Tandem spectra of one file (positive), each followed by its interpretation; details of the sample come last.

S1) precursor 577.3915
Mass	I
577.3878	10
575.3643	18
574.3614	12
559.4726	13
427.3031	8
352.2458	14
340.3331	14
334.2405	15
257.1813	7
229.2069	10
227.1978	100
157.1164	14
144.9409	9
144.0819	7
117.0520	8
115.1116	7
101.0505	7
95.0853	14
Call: Ion formula probably C30H57O10+. This scan alone may not settle the call. Some main peaks are unassigned, so the spectrum may be mixed. tR 517 s.

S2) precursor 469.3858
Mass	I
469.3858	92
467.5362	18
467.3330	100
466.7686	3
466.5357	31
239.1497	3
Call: Ion formula probably C26H54NaO5+. Another ion of the same compound would help confirm this. Some main peaks are unassigned, so the spectrum may be mixed. tR 512 s.

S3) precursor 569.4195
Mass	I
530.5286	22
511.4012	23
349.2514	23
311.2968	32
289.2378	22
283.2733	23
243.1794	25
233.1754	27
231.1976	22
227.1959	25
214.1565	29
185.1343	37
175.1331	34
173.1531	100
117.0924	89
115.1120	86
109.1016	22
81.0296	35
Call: By mass alone: 173.1531 C10H21O2+, 115.1120 C7H15O+, 109.1016 C8H13+. No formula scored well. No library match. tR 512 s.

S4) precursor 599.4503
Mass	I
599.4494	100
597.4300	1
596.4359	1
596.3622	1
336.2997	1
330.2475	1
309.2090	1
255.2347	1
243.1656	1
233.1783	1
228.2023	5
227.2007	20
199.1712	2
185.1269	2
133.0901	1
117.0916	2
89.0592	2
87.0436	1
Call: Ion formula probably C32H64NaO8+. Another ion of the same compound would help confirm this. (p = 0.80). tR 518 s.
Annotated peaks: 87.0436: C4H7O2+; 227.2007: C14H27O2+; 599.4494: C32H64NaO8+ (precursor)

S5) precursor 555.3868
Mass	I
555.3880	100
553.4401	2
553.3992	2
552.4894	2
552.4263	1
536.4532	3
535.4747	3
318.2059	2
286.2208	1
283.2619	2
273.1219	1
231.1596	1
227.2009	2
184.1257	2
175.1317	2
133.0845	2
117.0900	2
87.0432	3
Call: Ion formula C29H56NaO8+; adduct and structure open. Another ion of the same compound would help confirm this. tR 511 s.

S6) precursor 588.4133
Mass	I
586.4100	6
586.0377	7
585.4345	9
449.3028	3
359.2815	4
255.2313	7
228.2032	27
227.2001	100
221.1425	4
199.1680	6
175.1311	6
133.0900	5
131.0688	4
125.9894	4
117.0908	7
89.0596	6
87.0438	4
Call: Ion formula probably C31H58NO9+. This scan alone may not settle the call. (p = 0.69). tR 516 s.
Annotated peaks: 117.0908: C6H13O2+; 131.0688: C6H11O3+; 175.1311: C9H19O3+; 199.1680: C12H23O2+; 227.2001: C14H27O2+; 255.2313: C16H31O2+

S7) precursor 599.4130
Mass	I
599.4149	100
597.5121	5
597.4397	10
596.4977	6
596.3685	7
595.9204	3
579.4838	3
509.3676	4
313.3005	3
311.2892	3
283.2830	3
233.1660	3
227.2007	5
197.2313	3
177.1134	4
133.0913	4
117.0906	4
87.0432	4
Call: Ion formula probably C33H59O9+. This scan alone may not settle the call. tR 511 s.

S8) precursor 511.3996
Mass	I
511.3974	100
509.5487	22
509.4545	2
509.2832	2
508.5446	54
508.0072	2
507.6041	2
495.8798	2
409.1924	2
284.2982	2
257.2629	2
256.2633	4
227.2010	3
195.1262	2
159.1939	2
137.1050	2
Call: Ion formula probably C28H56NaO6+. This scan alone may not settle the call. tR 522 s.

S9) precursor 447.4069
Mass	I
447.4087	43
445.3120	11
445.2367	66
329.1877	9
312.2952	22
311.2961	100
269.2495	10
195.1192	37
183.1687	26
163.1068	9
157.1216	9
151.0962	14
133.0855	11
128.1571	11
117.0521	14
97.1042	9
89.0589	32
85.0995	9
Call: Ion formula probably C26H55O5+. This scan alone may not settle the call. Some main peaks are unassigned, so the spectrum may be mixed. tR 512 s.

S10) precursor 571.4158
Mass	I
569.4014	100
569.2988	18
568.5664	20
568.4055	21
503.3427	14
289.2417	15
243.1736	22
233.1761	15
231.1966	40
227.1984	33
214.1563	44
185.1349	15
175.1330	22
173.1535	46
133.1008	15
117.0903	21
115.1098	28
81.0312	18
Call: By mass alone: 173.1535 C10H21O2+, 133.1008 C10H13+. No formula scored well. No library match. tR 514 s.

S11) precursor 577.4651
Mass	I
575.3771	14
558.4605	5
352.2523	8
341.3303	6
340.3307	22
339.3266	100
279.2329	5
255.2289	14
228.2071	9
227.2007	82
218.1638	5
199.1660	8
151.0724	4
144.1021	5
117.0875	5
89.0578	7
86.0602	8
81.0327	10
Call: Ion formula probably C32H65O8+. This scan alone may not settle the call. tR 520 s.

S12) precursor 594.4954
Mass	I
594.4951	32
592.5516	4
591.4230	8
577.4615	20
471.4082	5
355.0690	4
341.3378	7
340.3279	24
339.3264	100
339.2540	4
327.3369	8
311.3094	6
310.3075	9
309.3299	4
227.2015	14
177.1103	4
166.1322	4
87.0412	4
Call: Ion formula probably C32H68NO8+. Another ion of the same compound would help confirm this. Some main peaks are unassigned, so the spectrum may be mixed. tR 519 s.

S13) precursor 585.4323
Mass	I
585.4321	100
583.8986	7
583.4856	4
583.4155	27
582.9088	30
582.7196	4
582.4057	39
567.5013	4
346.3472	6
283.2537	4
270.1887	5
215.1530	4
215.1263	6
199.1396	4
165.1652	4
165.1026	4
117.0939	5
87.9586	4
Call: Ion formula probably C33H61O8+. This scan alone may not settle the call. tR 512 s.

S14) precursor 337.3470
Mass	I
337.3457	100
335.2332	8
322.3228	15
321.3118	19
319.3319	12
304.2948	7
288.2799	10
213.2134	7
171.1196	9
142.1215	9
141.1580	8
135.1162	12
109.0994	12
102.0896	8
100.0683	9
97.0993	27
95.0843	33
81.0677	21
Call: Ion formula probably C23H45O+. This scan alone may not settle the call. tR 519 s.

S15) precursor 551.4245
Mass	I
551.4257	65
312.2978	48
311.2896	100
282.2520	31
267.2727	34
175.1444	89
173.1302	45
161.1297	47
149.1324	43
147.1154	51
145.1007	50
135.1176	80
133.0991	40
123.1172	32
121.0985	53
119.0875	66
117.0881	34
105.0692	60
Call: Ion formula probably C40H55O+. Some main peaks are unassigned, so the spectrum may be mixed. tR 513 s.

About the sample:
Organism or sample type: Homo sapiens
MS platform: maXis
Preparation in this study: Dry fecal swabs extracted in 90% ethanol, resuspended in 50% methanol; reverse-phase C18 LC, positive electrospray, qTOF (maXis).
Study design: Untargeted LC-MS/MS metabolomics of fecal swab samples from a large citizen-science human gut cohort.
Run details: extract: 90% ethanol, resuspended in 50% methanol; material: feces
Dataset: AmericanGut3K dataset
Repository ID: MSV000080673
